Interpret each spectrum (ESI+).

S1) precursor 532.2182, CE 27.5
strong (>30%): 180.0656 [C9H10NO3+] 294.1336 [C15H20NO5+] 336.1441 [C17H22NO6+]
medium (5-30%): 69.0707 [C5H9+] 91.0548 [C7H7+] 137.0597 [C8H9O2+] 280.1179 [C14H18NO5+] 458.1812 [C24H28NO8+ loss of C3H6O2]
weak (<5%): 73.0291 73.0656 152.0705 166.0500 [C8H8NO3+] 322.1288 [C16H20NO6+]
Interpretation: Likely formula C27H33NO10 ([M+H]+, ion C27H34NO10+). Estimated probability 0.74.

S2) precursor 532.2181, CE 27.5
strong (>30%): 121.0651 [C8H9O+] 532.2183 [precursor]
medium (5-30%): 91.0549 [C7H7+] 93.0705 [C7H9+] 103.0547 [C8H7+] 160.0396 [C9H6NO2+] 162.0550 [C9H8NO2+] 178.0501 [C9H8NO3+] 192.0656 [C10H10NO3+] 194.0813 [C10H12NO3+] 292.1185 [C15H18NO5+] 306.1332 308.1488 352.1399 [C17H22NO7+] 380.1342 [C18H22NO8+] 394.1497 [C19H24NO8+]
weak (<5%): 180.0656 [C9H10NO3+] 294.1340 [C15H20NO5+]
Interpretation: Likely formula C27H33NO10 ([M+H]+, ion C27H34NO10+). Estimated probability 0.71.

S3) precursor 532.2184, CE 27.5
strong (>30%): 121.0651 [C8H9O+] 532.2183 [precursor]
medium (5-30%): 91.0549 [C7H7+] 93.0705 [C7H9+] 103.0548 [C8H7+] 162.0552 [C9H8NO2+] 192.0658 [C10H10NO3+] 194.0815 [C10H12NO3+] 292.1179 [C15H18NO5+] 306.1338 [C16H20NO5+] 308.1493 [C16H22NO5+] 334.1289 [C17H20NO6+] 350.1598 [C18H24NO6+] 352.1391 [C17H22NO7+] 368.1710 [C18H26NO7+] 394.1501 [C19H24NO8+]
weak (<5%): 69.0708 [C5H9+] 178.0501 [C9H8NO3+]
Interpretation: Likely formula C27H33NO10 ([M+H]+, ion C27H34NO10+). Estimated probability 0.71.

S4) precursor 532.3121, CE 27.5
strong (>30%): 69.0343 [C4H5O+] 85.0291 [C4H5O2+] 97.0290 [C5H5O2+] 105.0703 [C8H9+] 115.0394 [C5H7O3+] 133.0498 [C5H9O4+] 147.1170 [C11H15+] 163.1483 [C12H19+] 180.0657 [C9H10NO3+] 203.1797 [C15H23+] 294.1337 336.1443
medium (5-30%): 73.0292 [C3H5O2+] 81.0706 [C6H9+] 95.0861 [C7H11+] 109.1017 [C8H13+] 119.0859 [C9H11+] 221.1902 [C15H25O+]
Interpretation: Best ion formula, uncertain: C26H46NO10+. Estimated probability 0.59.

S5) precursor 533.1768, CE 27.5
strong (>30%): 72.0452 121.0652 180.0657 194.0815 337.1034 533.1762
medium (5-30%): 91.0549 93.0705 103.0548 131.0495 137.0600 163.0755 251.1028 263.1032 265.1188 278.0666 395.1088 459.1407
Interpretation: Low-mass fragments fit 121.0652 C8H9O+, 103.0548 C8H7+, 93.0705 C7H9+, 91.0549 C7H7+. Commonly read as 91.0549 (benzyl or tropylium), though other structures fit. No formula scored well. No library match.

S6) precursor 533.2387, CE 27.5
strong (>30%): 163.0391 [C9H7O3+]
medium (5-30%): 117.0339 [C8H5O+] 133.1014 [C10H13+] 135.0442 [C8H7O2+] 137.0599 [C8H9O2+] 137.0962 [C9H13O+] 145.0286 [C9H5O2+] 191.1431 [C13H19O+] 325.0915 [C15H17O8+]
weak (<5%): 81.0344 89.0391 [C7H5+] 107.0861 [C8H11+] 167.0706 181.0496 [C9H9O4+] 307.0815
Interpretation: Likely formula C28H36O10 ([M+H]+, ion C28H37O10+). Estimated probability 0.80.

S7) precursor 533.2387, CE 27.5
strong (>30%): 163.0391 [C9H7O3+]
medium (5-30%): 117.0340 [C8H5O+] 133.1014 [C10H13+] 135.0443 [C8H7O2+] 137.0598 [C8H9O2+] 137.0963 [C9H13O+] 145.0285 [C9H5O2+] 191.1432 [C13H19O+] 325.0917 [C15H17O8+]
weak (<5%): 89.0392 [C7H5+] 107.0859 181.0498 307.0812
Interpretation: Likely formula C28H36O10 ([M+H]+, ion C28H37O10+). Estimated probability 0.80.

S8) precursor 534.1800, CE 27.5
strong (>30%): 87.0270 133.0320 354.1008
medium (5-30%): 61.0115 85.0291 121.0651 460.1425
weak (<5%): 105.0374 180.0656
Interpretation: Candidate ion formulas, none certain: C26H32NO9S+, score 0.59. Under C26H32NO9S+: main product ions: 460.1425 C23H26NO7S+, 354.1008 C16H20NO6S+, 133.0320 C5H9O2S+, 121.0651 C8H9O+, 105.0374 C4H9OS+, 87.0270 C4H7S+, 85.0291 C4H5O2+, 61.0115 C2H5S+. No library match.

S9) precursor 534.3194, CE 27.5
strong (>30%): 86.0971 [C5H12N+] 184.0735 [C5H15NO4P+]
medium (5-30%): 60.0817 [C3H10N+] 104.1075 [C5H14NO+] 125.0001 [C2H6O4P+] 534.3197 [precursor]
weak (<5%): 71.0738 146.0601
Interpretation: Probably PC 18:2, C26H48NO8P, as [M+H]+. Estimated probability 0.72.

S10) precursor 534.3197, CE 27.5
strong (>30%): 86.0971 [C5H12N+] 104.1075 [C5H14NO+] 184.0735 [C5H15NO4P+] 516.3088 [C26H47NO7P+ loss of H2O]
medium (5-30%): 60.0817 [C3H10N+] 71.0738 125.0002 [C2H6O4P+] 498.2982 [C26H45NO6P+ loss of 2 H2O]
weak (<5%): 98.9847 [H4O4P+]
Interpretation: Probably PC 18:2, C26H48NO8P, as [M+H]+. Estimated probability 0.76.

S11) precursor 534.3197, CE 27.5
strong (>30%): 184.0735 [C5H15NO4P+]
medium (5-30%): 60.0816 [C3H10N+] 86.0971 [C5H12N+] 125.0001 [C2H6O4P+] 516.3096 [C26H47NO7P+ loss of H2O]
weak (<5%): 71.0738 104.1074 [C5H14NO+] 121.0652
Interpretation: Probably PC 18:2, C26H48NO8P, as [M+H]+. Estimated probability 0.72.

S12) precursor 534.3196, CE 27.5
strong (>30%): 86.0971 [C5H12N+] 104.1075 [C5H14NO+] 184.0734 [C5H15NO4P+] 534.3194 [precursor]
medium (5-30%): 60.0816 [C3H10N+] 71.0737 125.0001 [C2H6O4P+] 516.3083 [C26H47NO7P+ loss of H2O]
weak (<5%): 98.9847
Interpretation: Probably PC 18:2, C26H48NO8P, as [M+H]+. Estimated probability 0.87.

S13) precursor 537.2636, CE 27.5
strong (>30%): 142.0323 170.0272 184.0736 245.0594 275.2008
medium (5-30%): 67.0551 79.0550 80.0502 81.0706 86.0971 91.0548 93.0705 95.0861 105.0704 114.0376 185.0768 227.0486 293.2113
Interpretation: Candidate ion formulas, none certain: C27H41N2O7S+, score 0.56. Under C27H41N2O7S+: main product ions: 293.2113 C18H29O3+, 275.2008 C18H27O2+, 227.0486 C9H11N2O3S+, 170.0272 C7H8NO2S+, 142.0323 C6H8NOS+, 114.0376 C5H8NS+, 105.0704 C8H9+, 95.0861 C7H11+, 93.0705 C7H9+, 91.0548 C7H7+, 86.0971 C5H12N+, 81.0706 C6H9+, 80.0502 C5H6N+, 79.0550 C6H7+, 67.0551 C5H7+. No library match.

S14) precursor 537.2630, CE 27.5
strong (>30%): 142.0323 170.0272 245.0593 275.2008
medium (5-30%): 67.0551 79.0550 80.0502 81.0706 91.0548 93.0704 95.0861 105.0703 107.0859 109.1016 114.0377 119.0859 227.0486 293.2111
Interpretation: Candidate ion formulas, none certain: C27H41N2O7S+, score 0.58. Under C27H41N2O7S+: peaks explained: 293.2111 C18H29O3+, 275.2008 C18H27O2+, 245.0593 C9H13N2O4S+, 227.0486 C9H11N2O3S+, 170.0272 C7H8NO2S+, 142.0323 C6H8NOS+, 119.0859 C9H11+, 114.0377 C5H8NS+, 109.1016 C8H13+, 107.0859 C8H11+, 105.0703 C8H9+, 95.0861 C7H11+, 93.0704 C7H9+, 91.0548 C7H7+, 81.0706 C6H9+, 80.0502 C5H6N+, 79.0550 C6H7+, 67.0551 C5H7+. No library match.

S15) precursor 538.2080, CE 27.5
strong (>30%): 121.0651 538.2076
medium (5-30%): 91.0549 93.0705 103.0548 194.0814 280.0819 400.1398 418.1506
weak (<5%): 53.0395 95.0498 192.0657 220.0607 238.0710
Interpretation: Candidate ion formulas, none certain: C29H32NO9+, score 0.77. Under C29H32NO9+: main product ions: 418.1506 C21H24NO8+, 400.1398 C21H22NO7+, 280.0819 C13H14NO6+, 194.0814 C10H12NO3+, 121.0651 C8H9O+, 103.0548 C8H7+, 95.0498 C6H7O+, 93.0705 C7H9+, 91.0549 C7H7+, 53.0395 C4H5+. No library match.

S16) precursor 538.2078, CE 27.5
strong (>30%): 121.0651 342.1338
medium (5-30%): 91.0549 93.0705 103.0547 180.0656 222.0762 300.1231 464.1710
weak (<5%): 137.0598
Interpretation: Candidate ion formulas, none certain: C29H32NO9+, score 0.86. Under C29H32NO9+: assigned ions: 464.1710 C26H26NO7+, 342.1338 C19H20NO5+, 300.1231 C17H18NO4+, 222.0762 C11H12NO4+, 180.0656 C9H10NO3+, 121.0651 C8H9O+, 103.0547 C8H7+, 93.0705 C7H9+, 91.0549 C7H7+. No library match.

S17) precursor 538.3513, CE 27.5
strong (>30%): 86.0971 [C5H12N+] 184.0735 [C5H15NO4P+]
medium (5-30%): 60.0817 [C3H10N+] 104.1075 [C5H14NO+] 125.0001 [C2H6O4P+] 538.3517 [precursor]
Interpretation: Likely formula C26H52NO8P ([M+H]+, ion C26H53NO8P+). Class: Glycerophospholipids. Estimated probability 0.75.

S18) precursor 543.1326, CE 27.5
strong (>30%): 543.1324 [precursor]
medium (5-30%): 381.0794 [C15H18NaO10+]
weak (<5%): 69.0343 [C4H5O+] 73.0292 [C3H5O2+] 85.0290 [C4H5O2+] 97.0289 [C5H5O2+] 98.9760 101.0087 127.0396 [C6H7O3+] 155.0192 [C3H7O7+] 157.0352 [C3H9O7+] 163.0392 [C9H7O3+] 171.0503 [C4H11O7+] 173.0296 [C3H9O8+] 223.0664 245.0511 [C6H13O10+] 319.0066 [C12H8NaO9+] 351.1145 [C10H23O13+]
Interpretation: Best ion formula, uncertain: C21H28NaO15+. Estimated probability 0.61.

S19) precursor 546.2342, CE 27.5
strong (>30%): 121.0652 [C8H9O+] 308.1493 [C16H22NO5+] 546.2343 [precursor]
medium (5-30%): 91.0549 [C7H7+] 93.0705 [C7H9+] 103.0548 [C8H7+] 160.0394 [C9H6NO2+] 162.0551 [C9H8NO2+] 192.0657 [C10H10NO3+] 194.0815 [C10H12NO3+] 292.1185 [C15H18NO5+] 306.1337 [C16H20NO5+] 334.1285 [C17H20NO6+] 350.1602 [C18H24NO6+] 352.1392 [C17H22NO7+] 394.1501 [C19H24NO8+]
weak (<5%): 69.0708 [C5H9+] 382.1867 [C19H28NO7+]
Interpretation: Likely formula C28H35NO10 ([M+H]+, ion C28H36NO10+). Estimated probability 0.81.

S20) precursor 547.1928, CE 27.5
strong (>30%): 84.0815 [C5H10N+] 130.0500 [C5H8NO3+] 351.1185 [C16H19N2O7+]
medium (5-30%): 84.0450 [C4H6NO+] 85.0290 [C4H5O2+] 102.0555 [C4H8NO2+] 130.0864 [C6H12NO2+] 137.0597 [C8H9O2+] 180.0656 [C9H10NO3+] 222.0762 [C11H12NO4+] 351.1563 [C17H23N2O6+] 473.1491
weak (<5%): 91.0547 [C7H7+]
Interpretation: Likely formula C26H30N2O11 ([M+H]+, ion C26H31N2O11+). Class: Carboxylic acids and derivatives. Estimated probability 0.75.

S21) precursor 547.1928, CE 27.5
strong (>30%): 84.0815 [C5H10N+] 130.0500 [C5H8NO3+] 351.1185 [C16H19N2O7+]
medium (5-30%): 84.0450 [C4H6NO+] 85.0290 [C4H5O2+] 102.0555 [C4H8NO2+] 130.0864 [C6H12NO2+] 137.0597 [C8H9O2+] 180.0656 [C9H10NO3+] 222.0762 [C11H12NO4+] 351.1563 [C17H23N2O6+] 473.1491
weak (<5%): 91.0547 [C7H7+]
Interpretation: Likely formula C26H30N2O11 ([M+H]+, ion C26H31N2O11+). Class: Carboxylic acids and derivatives. Estimated probability 0.75.

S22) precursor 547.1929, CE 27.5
strong (>30%): 130.0501 [C5H8NO3+] 351.1189 [C16H19N2O7+]
medium (5-30%): 84.0451 [C4H6NO+] 85.0291 [C4H5O2+] 102.0555 [C4H8NO2+] 137.0600 [C8H9O2+] 180.0657 [C9H10NO3+] 222.0763 [C11H12NO4+] 473.1557 [C23H25N2O9+ loss of C3H6O2]
weak (<5%): 91.0548
Interpretation: Likely formula C26H30N2O11 ([M+H]+, ion C26H31N2O11+). Class: Carboxylic acids and derivatives. Estimated probability 0.75.

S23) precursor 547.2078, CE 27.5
strong (>30%): 118.0655 [C8H8N+] 146.0602 [C9H8NO+] 188.0708 [C11H10NO2+] 360.1443 [C19H22NO6+] 547.2040 [precursor]
medium (5-30%): 91.0549 [C7H7+] 121.0651 [C8H9O+] 144.0809 [C10H10N+] 170.0601 [C11H8NO+] 178.0865 [C10H12NO2+] 222.0764 [C11H12NO4+]
weak (<5%): 93.0705 [C7H9+] 103.0548 117.0703 142.0650 [C10H8N+] 143.0733 176.0708 204.0659 [C11H10NO3+]
Interpretation: Likely formula C30H30N2O8 ([M+H]+, ion C30H31N2O8+). Estimated probability 0.84.

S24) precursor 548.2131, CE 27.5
strong (>30%): 137.0598 [C8H9O2+] 194.0814 [C10H12NO3+] 548.2130 [precursor]
medium (5-30%): 91.0549 [C7H7+] 119.0495 [C8H7O+] 160.0395 [C9H6NO2+] 162.0551 [C9H8NO2+] 178.0498 [C9H8NO3+] 192.0656 [C10H10NO3+] 292.1182 [C15H18NO5+] 306.1339 [C16H20NO5+] 308.1494 [C16H22NO5+] 352.1406 [C17H22NO7+] 380.1337 [C18H22NO8+] 394.1498 [C19H24NO8+]
weak (<5%): 220.0608 [C11H10NO4+] 294.1337 [C15H20NO5+] 350.1608 [C18H24NO6+]
Interpretation: Best ion formula, uncertain: C27H34NO11+. Estimated probability 0.78.

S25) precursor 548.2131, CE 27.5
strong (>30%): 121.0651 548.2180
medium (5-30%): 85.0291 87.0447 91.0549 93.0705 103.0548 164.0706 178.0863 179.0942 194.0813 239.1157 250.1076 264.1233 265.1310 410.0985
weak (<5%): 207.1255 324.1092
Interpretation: Candidate ion formulas, none certain: C27H34NO11+, score 0.88. Under C27H34NO11+: fragments: 324.1092 C15H18NO7+, 264.1233 C14H18NO4+, 250.1076 C13H16NO4+, 194.0813 C10H12NO3+, 178.0863 C10H12NO2+, 164.0706 C9H10NO2+, 121.0651 C8H9O+, 103.0548 C8H7+, 93.0705 C7H9+, 91.0549 C7H7+, 87.0447 C4H7O2+, 85.0291 C4H5O2+. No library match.

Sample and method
Organism listed for the study: Osmanthus fragrans
MS platform: Q Exactive
Dataset: Reference metabolome of Osmanthus fragrans, several tissues, redundant spectra removed
